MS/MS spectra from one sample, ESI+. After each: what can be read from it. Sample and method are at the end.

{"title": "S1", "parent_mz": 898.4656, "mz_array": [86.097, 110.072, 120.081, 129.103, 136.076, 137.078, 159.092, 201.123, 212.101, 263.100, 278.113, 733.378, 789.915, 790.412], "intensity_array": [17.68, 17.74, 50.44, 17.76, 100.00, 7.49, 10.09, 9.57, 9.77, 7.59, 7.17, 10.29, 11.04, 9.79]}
Low-mass fragments fit 86.097 C5H12N+. Often a marker: 86.097 (leucine or isoleucine immonium); isomers are possible. No formula scored well. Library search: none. RT = 4.7 min

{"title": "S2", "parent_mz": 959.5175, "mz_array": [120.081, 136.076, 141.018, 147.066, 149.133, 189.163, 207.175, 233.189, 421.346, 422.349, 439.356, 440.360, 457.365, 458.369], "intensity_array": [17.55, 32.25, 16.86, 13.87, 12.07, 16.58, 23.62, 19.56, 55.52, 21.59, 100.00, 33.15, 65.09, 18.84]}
No formula scored well. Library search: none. RT = 4.7 min

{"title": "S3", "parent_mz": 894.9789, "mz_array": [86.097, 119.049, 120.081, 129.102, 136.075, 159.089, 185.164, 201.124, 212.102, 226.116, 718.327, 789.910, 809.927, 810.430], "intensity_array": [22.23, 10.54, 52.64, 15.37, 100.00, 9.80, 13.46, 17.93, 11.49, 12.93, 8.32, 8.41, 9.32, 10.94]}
Low-mass fragments fit 86.097 C5H12N+. Often a marker: 86.097 (leucine or isoleucine immonium); isomers are possible. No formula scored well. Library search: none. RT = 4.7 min

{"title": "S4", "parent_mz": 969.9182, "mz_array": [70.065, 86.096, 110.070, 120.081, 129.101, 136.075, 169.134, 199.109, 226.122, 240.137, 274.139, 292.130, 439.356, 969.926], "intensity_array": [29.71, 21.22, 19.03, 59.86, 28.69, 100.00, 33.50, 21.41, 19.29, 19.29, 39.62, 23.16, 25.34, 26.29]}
Low-mass fragments fit 86.096 C5H12N+, 70.065 C4H8N+. Often a marker: 86.096 (leucine or isoleucine immonium), 70.065 (proline immonium); isomers are possible. No formula scored well. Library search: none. RT = 4.7 min

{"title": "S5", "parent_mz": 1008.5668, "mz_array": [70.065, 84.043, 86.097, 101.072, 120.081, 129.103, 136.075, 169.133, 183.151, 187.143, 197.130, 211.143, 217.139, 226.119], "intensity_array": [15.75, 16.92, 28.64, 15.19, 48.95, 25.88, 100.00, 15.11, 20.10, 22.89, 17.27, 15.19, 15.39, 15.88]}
Low-mass fragments fit 101.072 C4H9N2O+, 86.097 C5H12N+, 70.065 C4H8N+. Often a marker: 86.097 (leucine or isoleucine immonium), 70.065 (proline immonium); isomers are possible. No formula scored well. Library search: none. RT = 4.8 min

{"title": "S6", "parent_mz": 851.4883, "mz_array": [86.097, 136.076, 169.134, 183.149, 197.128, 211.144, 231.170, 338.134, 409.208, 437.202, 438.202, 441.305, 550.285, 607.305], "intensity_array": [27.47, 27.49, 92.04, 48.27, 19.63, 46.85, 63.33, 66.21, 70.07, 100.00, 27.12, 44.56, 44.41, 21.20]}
Low-mass fragments fit 86.097 C5H12N+. Often a marker: 86.097 (leucine or isoleucine immonium); isomers are possible. No formula scored well. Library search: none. RT = 4.8 min

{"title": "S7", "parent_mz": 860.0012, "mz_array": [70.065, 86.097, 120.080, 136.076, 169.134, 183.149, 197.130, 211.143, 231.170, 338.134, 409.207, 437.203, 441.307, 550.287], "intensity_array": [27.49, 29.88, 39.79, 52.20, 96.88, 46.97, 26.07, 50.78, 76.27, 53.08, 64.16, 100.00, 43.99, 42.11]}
Low-mass fragments fit 86.097 C5H12N+, 70.065 C4H8N+. Often a marker: 86.097 (leucine or isoleucine immonium), 70.065 (proline immonium); isomers are possible. No formula scored well. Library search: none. RT = 4.8 min

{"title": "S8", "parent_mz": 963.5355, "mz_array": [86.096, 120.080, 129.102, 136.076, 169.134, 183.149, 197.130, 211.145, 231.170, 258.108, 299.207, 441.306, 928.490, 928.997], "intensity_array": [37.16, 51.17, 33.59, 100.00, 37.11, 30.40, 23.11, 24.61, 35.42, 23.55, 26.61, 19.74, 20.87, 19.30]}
Low-mass fragments fit 86.096 C5H12N+. Often a marker: 86.096 (leucine or isoleucine immonium); isomers are possible. No formula scored well. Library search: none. RT = 4.8 min

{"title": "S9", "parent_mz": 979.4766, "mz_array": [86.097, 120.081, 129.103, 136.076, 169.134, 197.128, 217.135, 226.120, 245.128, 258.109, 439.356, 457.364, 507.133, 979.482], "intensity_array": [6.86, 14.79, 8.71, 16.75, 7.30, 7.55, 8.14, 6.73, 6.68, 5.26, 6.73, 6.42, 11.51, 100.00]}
Low-mass fragments fit 86.097 C5H12N+. Often a marker: 86.097 (leucine or isoleucine immonium); isomers are possible. No formula scored well. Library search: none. RT = 4.9 min

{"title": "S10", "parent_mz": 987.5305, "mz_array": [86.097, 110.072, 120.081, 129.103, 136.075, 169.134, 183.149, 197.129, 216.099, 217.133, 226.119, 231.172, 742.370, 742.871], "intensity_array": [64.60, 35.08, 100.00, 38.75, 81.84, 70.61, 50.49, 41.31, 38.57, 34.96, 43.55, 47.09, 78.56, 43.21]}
Low-mass fragments fit 86.097 C5H12N+. Often a marker: 86.097 (leucine or isoleucine immonium); isomers are possible. No formula scored well. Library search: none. RT = 5.0 min

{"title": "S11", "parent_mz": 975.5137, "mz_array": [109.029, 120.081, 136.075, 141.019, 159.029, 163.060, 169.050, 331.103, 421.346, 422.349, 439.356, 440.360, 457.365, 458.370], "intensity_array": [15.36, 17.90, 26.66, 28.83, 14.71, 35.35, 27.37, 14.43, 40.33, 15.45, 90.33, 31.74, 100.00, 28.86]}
No formula scored well. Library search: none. RT = 5.1 min

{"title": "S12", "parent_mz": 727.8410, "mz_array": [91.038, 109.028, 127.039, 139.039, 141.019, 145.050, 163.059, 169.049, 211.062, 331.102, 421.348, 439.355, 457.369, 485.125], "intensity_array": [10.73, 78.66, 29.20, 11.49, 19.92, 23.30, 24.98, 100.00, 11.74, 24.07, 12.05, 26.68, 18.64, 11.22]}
Low-mass fragments fit 91.038 C3H7O3+. No formula scored well. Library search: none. RT = 5.1 min

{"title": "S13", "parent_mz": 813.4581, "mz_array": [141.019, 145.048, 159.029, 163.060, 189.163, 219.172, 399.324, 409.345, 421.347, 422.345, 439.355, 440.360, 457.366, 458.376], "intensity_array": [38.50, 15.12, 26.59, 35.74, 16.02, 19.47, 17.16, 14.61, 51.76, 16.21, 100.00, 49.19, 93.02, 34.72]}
No formula scored well. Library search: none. RT = 5.3 min

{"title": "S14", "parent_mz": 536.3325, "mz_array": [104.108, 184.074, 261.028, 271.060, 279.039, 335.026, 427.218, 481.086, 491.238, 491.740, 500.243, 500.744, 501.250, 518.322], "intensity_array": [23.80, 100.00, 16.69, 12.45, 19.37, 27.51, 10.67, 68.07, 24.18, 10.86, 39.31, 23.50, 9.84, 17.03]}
Probably PC 18:1, C26H50NO8P, as [M+H]+. Some main peaks are unassigned, so the spectrum may be mixed. RT = 5.4 min

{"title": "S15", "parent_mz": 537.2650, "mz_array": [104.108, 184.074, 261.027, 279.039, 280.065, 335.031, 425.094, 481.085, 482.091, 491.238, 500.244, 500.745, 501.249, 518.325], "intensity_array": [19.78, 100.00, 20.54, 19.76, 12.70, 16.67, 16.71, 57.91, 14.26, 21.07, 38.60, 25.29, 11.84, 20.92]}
Low-mass fragments fit 104.108 C5H14NO+. Often a marker: 104.108 (choline); isomers are possible. No formula scored well. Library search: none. RT = 5.5 min

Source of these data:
Source: Homo sapiens
Mass spectrometer: maXis
Extract: methanol
Time: time point 4
Material: saliva
Project: SEED - Saliva Metabolomics
Keywords: SEED, Saliva
